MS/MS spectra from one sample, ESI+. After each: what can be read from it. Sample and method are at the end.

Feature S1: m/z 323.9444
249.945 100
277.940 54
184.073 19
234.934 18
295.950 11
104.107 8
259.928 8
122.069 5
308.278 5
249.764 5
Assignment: Reads as inorganic or metal-containing ion. (p = 0.65). tR 10.7 min.

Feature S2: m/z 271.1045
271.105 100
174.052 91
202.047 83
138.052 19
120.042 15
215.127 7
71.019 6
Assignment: Formula candidates: C13H14F3N2O+ 0.08. tR 11.3 min.

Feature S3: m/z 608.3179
608.319 100 C28H51NO11P+ (precursor)
184.073 28 C5H15NO4P+
104.107 17 C5H14NO+
86.096 12 C5H12N+
565.193 4
288.774 2
273.036 2 C7H14O9P+
506.681 2
167.205 2
306.694 2
315.083 1 C10H20O9P+
Assignment: Ion formula probably C28H51NO11P+. This ion alone may not settle the call. (p = 0.74). tR 11.3 min.

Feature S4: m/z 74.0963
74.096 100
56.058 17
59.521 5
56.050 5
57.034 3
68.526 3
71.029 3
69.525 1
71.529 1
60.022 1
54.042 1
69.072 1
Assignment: Ion formula probably C4H12N+. tR 11.3 min.

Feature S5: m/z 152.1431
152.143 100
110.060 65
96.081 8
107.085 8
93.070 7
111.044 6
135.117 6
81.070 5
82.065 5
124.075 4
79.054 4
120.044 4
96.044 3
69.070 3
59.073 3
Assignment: The ion is C10H18N+. tR 11.5 min.

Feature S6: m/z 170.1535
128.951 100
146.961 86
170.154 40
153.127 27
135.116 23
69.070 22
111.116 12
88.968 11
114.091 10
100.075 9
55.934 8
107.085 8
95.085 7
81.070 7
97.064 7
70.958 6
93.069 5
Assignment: Ion formula probably C10H20NO+. tR 11.5 min.

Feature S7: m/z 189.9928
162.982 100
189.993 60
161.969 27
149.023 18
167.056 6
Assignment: Reads as inorganic or metal-containing ion. (p = 0.80). tR 11.5 min.

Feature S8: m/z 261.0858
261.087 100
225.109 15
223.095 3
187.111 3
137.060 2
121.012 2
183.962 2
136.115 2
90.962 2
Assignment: Precursor loses HCl to 225.109. By mass alone: 137.060 C8H9O2+. tR 11.7 min.

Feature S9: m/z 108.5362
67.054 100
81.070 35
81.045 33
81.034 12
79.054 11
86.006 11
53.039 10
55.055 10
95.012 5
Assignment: Not annotated. tR 11.8 min.

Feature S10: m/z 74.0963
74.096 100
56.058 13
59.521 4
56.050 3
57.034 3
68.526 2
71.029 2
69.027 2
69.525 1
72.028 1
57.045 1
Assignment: Ion formula probably C4H12N+. tR 12.0 min.

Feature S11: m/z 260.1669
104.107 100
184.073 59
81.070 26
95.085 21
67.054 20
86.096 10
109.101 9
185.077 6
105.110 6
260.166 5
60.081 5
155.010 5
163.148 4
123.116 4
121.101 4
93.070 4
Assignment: By mass alone: 109.101 C8H13+, 104.107 C5H14NO+, 95.085 C7H11+, 86.096 C5H12N+, 81.070 C6H9+, 67.054 C5H7+. tR 12.2 min.

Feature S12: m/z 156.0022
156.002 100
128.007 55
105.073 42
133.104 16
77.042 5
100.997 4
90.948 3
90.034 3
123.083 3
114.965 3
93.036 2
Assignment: Precursor loses CO to 128.007. tR 12.3 min.

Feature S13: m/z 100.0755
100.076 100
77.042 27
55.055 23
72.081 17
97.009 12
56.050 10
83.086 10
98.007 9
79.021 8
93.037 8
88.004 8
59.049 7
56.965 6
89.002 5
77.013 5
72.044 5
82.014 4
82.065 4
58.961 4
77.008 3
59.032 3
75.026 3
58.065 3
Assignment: The ion is C5H10NO+. tR 12.3 min.

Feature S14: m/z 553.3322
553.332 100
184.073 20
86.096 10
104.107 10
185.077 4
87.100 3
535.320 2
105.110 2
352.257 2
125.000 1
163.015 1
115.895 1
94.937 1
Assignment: By mass alone: 104.107 C5H14NO+, 86.096 C5H12N+. tR 12.4 min.

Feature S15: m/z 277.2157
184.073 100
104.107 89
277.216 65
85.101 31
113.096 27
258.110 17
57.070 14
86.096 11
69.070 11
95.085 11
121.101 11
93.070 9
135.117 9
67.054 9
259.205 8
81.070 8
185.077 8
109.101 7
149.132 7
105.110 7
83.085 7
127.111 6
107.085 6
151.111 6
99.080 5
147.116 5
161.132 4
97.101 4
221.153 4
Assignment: By mass alone: 149.132 C11H17+, 135.117 C10H15+, 127.111 C8H15O+, 121.101 C9H13+, 113.096 C7H13O+, 109.101 C8H13+, 107.085 C8H11+, 95.085 C7H11+, 93.070 C7H9+, 86.096 C5H12N+, 85.101 C6H13+, 83.085 C6H11+, 81.070 C6H9+, 69.070 C5H9+, 67.054 C5H7+, 57.070 C4H9+. tR 12.5 min.

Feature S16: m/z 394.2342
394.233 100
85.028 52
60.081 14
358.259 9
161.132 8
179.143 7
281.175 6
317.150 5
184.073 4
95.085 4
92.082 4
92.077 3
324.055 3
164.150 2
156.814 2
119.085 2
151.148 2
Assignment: By mass alone: 161.132 C12H17+, 95.085 C7H11+, 85.028 C4H5O2+, 60.081 C3H10N+. tR 12.7 min.

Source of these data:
Species: Homo sapiens
Preparation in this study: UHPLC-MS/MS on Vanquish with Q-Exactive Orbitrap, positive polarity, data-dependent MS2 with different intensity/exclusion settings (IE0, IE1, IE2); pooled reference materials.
Material: serum (reference material SRM 971)
Method: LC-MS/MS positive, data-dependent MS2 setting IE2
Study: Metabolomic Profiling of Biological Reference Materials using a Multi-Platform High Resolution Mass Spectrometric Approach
Tags: Metabolomics, Biofluid
